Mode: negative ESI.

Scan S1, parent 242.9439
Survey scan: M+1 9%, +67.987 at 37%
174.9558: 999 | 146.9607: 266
Reads as inorganic or metal-containing ion. This scan alone may not settle the call. Estimated probability 0.78. Retention 8.0 min. Collision energy 25.

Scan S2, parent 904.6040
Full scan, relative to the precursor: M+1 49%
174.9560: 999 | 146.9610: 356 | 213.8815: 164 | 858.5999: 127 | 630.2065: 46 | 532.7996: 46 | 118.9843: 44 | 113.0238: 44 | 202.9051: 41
Composition C47H86NO15-; not identified further. This scan alone may not settle the call. Some main peaks are unassigned, so the spectrum may be mixed. Retention 8.3 min. Collision energy 25.

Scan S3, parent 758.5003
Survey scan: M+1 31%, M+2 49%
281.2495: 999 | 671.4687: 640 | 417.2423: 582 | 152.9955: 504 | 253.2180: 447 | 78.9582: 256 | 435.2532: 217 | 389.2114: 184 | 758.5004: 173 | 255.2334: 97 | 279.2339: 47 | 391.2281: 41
Ion formula probably C38H74NNaO10P-. Another ion of the same compound would help confirm this. Estimated probability 0.83. Retention 8.5 min. Collision energy 25.

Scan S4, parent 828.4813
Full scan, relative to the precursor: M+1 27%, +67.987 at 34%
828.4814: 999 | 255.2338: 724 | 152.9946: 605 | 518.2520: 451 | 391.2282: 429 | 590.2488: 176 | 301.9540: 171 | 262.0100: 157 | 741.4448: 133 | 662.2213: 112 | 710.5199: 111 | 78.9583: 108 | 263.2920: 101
A weak lead: PS 38:6, C44H74NO10P, [M+Na-2H]-. Another ion of the same compound would help confirm this. Estimated probability 0.56. Retention 8.1 min. Collision energy 25.

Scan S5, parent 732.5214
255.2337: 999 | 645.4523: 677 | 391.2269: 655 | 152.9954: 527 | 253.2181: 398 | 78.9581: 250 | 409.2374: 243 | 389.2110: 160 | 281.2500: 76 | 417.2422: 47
Peaks explained: 645.4523 C35H66O8P-, 255.2337 C16H31O2-. Ion formula probably C39H75NO9P-. Estimated probability 0.51. The spectrum may be mixed. Retention 8.2 min. Collision energy 25.

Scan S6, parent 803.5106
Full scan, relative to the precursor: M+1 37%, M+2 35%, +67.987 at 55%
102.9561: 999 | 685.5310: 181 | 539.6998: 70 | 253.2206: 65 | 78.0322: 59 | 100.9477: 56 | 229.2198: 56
Ion formula probably C40H78ClN2NaO8P-. Another ion of the same compound would help confirm this. Estimated probability 0.58. Retention 8.0 min. Collision energy 25.

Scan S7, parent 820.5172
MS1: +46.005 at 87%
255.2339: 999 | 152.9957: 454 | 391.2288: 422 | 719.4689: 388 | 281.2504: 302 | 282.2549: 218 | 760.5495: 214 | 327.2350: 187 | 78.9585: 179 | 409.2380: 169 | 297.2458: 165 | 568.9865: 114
A weak lead: PE 38:7, C43H72NO8P, [M+CH3COO]-. Another ion of the same compound would help confirm this. Estimated probability 0.67. Retention 8.2 min. Collision energy 25.

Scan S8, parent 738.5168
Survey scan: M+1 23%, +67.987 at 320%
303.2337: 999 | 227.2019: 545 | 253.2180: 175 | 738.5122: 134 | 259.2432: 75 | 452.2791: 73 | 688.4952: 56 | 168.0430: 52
Tentative formulas, best first: C41H72NO10- (81% of fragment height). Retention 8.2 min. Collision energy 25.

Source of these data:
Organism: Homo sapiens
Mass spectrometer: ABI Sciex 6600 TripleTOF
Study design: Untargeted metabolomics of wild-type and circLARP2-deficient (CRISPR knockout) PLC hepatocellular carcinoma cells. The study asks how loss of this circular RNA changes cellular metabolism and lipid content.
Run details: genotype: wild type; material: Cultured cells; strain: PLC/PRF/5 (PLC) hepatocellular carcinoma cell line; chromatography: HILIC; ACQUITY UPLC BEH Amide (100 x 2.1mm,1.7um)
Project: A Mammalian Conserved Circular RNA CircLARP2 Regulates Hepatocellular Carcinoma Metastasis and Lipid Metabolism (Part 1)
